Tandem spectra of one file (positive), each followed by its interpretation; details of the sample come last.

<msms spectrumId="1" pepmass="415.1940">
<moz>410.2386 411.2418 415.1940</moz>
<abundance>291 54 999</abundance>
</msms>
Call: Tentative composition C18H32NaO9+. A better scan would help confirm this.

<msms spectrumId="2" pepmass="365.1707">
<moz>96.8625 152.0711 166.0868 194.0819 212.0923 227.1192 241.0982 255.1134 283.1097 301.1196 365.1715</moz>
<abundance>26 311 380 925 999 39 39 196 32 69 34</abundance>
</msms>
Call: Candidate ion formulas, none certain: C18H25N2O6+, score 0.73. The first would be C18H24N2O6 as [M+H]+. Assuming C18H25N2O6+: fragment formulas: 301.1196 C16H17N2O4+, 255.1134 C15H15N2O2+, 212.0923 C10H14NO4+, 194.0819 C10H12NO3+, 166.0868 C9H12NO2+, 152.0711 C8H10NO2+.

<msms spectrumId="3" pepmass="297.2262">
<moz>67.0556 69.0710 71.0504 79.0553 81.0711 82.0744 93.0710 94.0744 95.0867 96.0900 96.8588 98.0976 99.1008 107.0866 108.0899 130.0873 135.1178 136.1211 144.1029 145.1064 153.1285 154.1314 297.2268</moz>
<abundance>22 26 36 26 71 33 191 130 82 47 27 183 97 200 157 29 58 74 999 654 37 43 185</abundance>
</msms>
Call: By mass alone: 144.1029 C7H14NO2+, 135.1178 C10H15+, 107.0866 C8H11+, 98.0976 C6H12N+, 95.0867 C7H11+, 93.0710 C7H9+.

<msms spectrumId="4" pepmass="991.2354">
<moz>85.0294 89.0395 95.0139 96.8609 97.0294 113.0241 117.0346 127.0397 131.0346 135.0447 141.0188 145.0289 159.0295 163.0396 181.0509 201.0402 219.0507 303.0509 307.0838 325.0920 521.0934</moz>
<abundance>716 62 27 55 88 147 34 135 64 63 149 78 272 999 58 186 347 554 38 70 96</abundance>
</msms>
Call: Tentative composition C44H47O26+. (p = 0.68).
Fragment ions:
  m/z 325.0920 C15H17O8+
  m/z 303.0509 C15H11O7+
  m/z 219.0507 C8H11O7+
  m/z 201.0402 C8H9O6+
  m/z 181.0509 C9H9O4+
  m/z 163.0396 C9H7O3+
  m/z 159.0295 C6H7O5+
  m/z 145.0289 C9H5O2+
  m/z 141.0188 C6H5O4+
  m/z 135.0447 C8H7O2+
  m/z 131.0346 C5H7O4+
  m/z 127.0397 C6H7O3+
  m/z 113.0241 C5H5O3+
  m/z 97.0294 C5H5O2+
  m/z 89.0395 C7H5+
  m/z 85.0294 C4H5O2+

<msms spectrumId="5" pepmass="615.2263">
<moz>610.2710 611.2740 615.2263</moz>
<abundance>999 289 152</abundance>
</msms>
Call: The ion is C26H40NaO15+. Another ion of the same compound would help confirm this. Much of the strong signal is not assigned to this ion.

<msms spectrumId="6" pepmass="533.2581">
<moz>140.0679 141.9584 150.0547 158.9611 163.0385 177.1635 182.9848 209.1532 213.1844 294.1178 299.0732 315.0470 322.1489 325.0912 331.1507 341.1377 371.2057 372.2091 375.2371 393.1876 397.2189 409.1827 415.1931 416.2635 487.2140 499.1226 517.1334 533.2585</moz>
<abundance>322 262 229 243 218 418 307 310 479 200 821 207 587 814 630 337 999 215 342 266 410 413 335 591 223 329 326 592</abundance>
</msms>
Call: Losses from the precursor: C6H10O5 to 371.2057, C12H20O10 to 209.1532.

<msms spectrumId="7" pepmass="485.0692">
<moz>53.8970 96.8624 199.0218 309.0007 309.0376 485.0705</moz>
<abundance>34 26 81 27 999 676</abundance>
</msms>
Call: Tentatively Kaempferol 3-glucuronide, O=C(O)C1OC(Oc2c(-c3ccc(O)cc3)oc3cc(O)cc(O)c3c2=O)C(O)C(O)C1O or a related isomer (C21H18O12, [M+Na]+). Class: Flavonoids. (p = 0.62).
Fragment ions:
  m/z 485.0705 C21H18NaO12+ (precursor)
  m/z 309.0376 C15H10NaO6+
  m/z 199.0218 C6H8NaO6+

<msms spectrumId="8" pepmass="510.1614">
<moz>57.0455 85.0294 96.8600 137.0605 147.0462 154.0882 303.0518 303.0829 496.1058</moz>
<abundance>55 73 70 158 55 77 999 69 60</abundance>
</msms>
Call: Tentative composition C23H28NO12+. (p = 0.84).
Fragment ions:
  m/z 303.0518 C15H11O7+
  m/z 137.0605 C8H9O2+
  m/z 85.0294 C4H5O2+

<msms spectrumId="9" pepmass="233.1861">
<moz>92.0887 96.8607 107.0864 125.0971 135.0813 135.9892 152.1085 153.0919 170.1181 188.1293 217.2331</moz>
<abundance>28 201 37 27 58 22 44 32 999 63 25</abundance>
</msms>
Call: Ion C11H25N2O3+, likely [M+NH4]+ of C11H21NO3; structure open. (p = 0.83).
Ranked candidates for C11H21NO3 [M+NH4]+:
  CN(C)C(=O)CCCCCCCC(=O)O (in silico), p=8%
  ethyl 9-amino-9-oxononanoate, CCOC(=O)CCCCCCCC(N)=O, p=6%
  other, p=86%
Fragment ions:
  m/z 188.1293 C9H18NO3+ (loss of C2H7N)
  m/z 170.1181 C9H16NO2+ (loss of C2H9NO)
  m/z 152.1085 C9H14NO+ (loss of C2H11NO2)

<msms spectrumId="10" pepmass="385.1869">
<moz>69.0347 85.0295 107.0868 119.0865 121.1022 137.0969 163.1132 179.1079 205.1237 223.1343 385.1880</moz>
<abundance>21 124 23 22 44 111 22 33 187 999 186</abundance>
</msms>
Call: Ion C19H29O8+, likely [M+H]+ of C19H28O8; structure open. (p = 0.79).
Fragment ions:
  m/z 385.1880 C19H29O8+ (precursor)
  m/z 223.1343 C13H19O3+
  m/z 205.1237 C13H17O2+
  m/z 137.0969 C9H13O+
  m/z 121.1022 C9H13+
  m/z 85.0295 C4H5O2+

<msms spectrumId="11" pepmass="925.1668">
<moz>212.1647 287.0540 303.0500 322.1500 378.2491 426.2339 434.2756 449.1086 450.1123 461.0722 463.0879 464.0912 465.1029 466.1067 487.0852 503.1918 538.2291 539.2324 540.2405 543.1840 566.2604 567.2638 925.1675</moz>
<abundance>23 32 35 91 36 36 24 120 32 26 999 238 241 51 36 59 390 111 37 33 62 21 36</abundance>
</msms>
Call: Tentative composition C42H37O24+. (p = 0.55).
Fragment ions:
  m/z 925.1675 C42H37O24+ (precursor)
  m/z 465.1029 C21H21O12+
  m/z 463.0879 C21H19O12+
  m/z 449.1086 C21H21O11+

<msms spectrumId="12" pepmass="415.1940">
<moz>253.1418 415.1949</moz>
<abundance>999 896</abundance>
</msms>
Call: Ion C18H32NaO9+, likely [M+Na]+ of C18H32O9; structure open. (p = 0.79).
Fragment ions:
  m/z 415.1949 C18H32NaO9+ (precursor)
  m/z 253.1418 C12H22NaO4+

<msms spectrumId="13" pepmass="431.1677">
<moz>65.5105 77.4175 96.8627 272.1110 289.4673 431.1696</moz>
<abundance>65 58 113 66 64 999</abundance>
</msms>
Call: The ion is C18H32KO9+. Another ion of the same compound would help confirm this.

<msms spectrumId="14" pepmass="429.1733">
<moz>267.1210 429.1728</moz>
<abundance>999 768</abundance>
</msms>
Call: Tentative composition C18H30NaO10+. (p = 0.77).
Fragment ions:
  m/z 429.1728 C18H30NaO10+ (precursor)
  m/z 267.1210 C12H20NaO5+

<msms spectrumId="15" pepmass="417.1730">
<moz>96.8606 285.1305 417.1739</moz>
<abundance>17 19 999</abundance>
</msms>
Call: The ion is C17H30NaO10+. Another ion of the same compound would help confirm this.

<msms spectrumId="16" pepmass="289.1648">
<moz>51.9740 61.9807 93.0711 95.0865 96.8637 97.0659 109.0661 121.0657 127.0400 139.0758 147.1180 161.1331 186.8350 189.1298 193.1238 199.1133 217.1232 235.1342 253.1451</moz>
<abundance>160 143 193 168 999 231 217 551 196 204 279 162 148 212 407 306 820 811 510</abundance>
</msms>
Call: Tentative composition C14H25O6+. (p = 0.83).
Ranked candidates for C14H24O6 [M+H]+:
  3,10-dihydroxy-4,9-dimethyldodec-6-enedioic acid, CC(CC=CCC(C)C(O)CC(=O)O)C(O)CC(=O)O, p=10%
  other, p=90%
Fragment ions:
  m/z 253.1451 C14H21O4+ (loss of 2 H2O)
  m/z 235.1342 C14H19O3+ (loss of 3 H2O)
  m/z 217.1232 C14H17O2+ (loss of H8O4)
  m/z 199.1133 C14H15O+ (loss of H10O5)
  m/z 193.1238 C12H17O2+ (loss of C2H8O4)
  m/z 161.1331 C12H17+
  m/z 147.1180 C11H15+
  m/z 139.0758 C8H11O2+
  m/z 127.0400 C6H7O3+
  m/z 121.0657 C8H9O+
  m/z 109.0661 C7H9O+
  m/z 97.0659 C6H9O+
  m/z 95.0865 C7H11+
  m/z 93.0711 C7H9+

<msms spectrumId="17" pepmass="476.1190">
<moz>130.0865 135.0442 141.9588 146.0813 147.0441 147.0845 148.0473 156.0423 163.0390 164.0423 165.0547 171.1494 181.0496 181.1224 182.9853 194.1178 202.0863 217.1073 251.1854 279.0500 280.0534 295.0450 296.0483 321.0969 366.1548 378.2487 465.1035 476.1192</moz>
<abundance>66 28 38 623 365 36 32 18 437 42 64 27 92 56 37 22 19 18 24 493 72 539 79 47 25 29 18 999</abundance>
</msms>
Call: By mass alone: 146.0813 C6H12NO3+.

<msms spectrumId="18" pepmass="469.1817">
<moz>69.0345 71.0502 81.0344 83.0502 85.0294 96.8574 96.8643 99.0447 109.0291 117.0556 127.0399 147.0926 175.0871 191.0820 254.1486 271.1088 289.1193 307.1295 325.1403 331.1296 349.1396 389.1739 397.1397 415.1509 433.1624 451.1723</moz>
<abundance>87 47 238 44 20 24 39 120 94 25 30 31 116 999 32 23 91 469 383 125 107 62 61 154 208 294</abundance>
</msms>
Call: Tentative composition C21H29N2O10+. (p = 0.85).
Fragment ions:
  m/z 451.1723 C21H27N2O9+ (loss of H2O)
  m/z 433.1624 C21H25N2O8+ (loss of 2 H2O)
  m/z 415.1509 C21H23N2O7+ (loss of 3 H2O)
  m/z 397.1397 C21H21N2O6+ (loss of H8O4)
  m/z 389.1739 C20H25N2O6+ (loss of CH4O4)
  m/z 349.1396 C17H21N2O6+
  m/z 331.1296 C17H19N2O5+
  m/z 325.1403 C15H21N2O6+
  m/z 307.1295 C15H19N2O5+
  m/z 289.1193 C15H17N2O4+
  m/z 191.0820 C10H11N2O2+
  m/z 175.0871 C10H11N2O+
  m/z 109.0291 C6H5O2+
  m/z 99.0447 C5H7O2+
  m/z 83.0502 C5H7O+
  m/z 81.0344 C5H5O+
  m/z 71.0502 C4H7O+
  m/z 69.0345 C4H5O+

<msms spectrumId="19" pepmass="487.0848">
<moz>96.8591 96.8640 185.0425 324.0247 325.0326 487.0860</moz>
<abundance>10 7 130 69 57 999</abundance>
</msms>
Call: Tentatively Hyperoside, O=c1c(OC2OC(CO)C(O)C(O)C2O)c(-c2ccc(O)c(O)c2)oc2cc(O)cc(O)c12 or a related isomer (C21H20O12, [M+Na]+). Class: Flavonoids. (p = 0.65).
Ranked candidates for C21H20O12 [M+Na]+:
  Hyperoside, O=c1c(OC2OC(CO)C(O)C(O)C2O)c(-c2ccc(O)c(O)c2)oc2cc(O)cc(O)c12, p=65%
  Isoquercitroside, O=c1c(OC2OC(C(O)CO)C(O)C2O)c(-c2ccc(O)c(O)c2)oc2cc(O)cc(O)c12, p=8%
  other, p=27%
Fragment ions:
  m/z 487.0860 C21H20NaO12+ (precursor)
  m/z 325.0326 C15H10NaO7+
  m/z 324.0247 C15H9NaO7+•
  m/z 185.0425 C6H10NaO5+
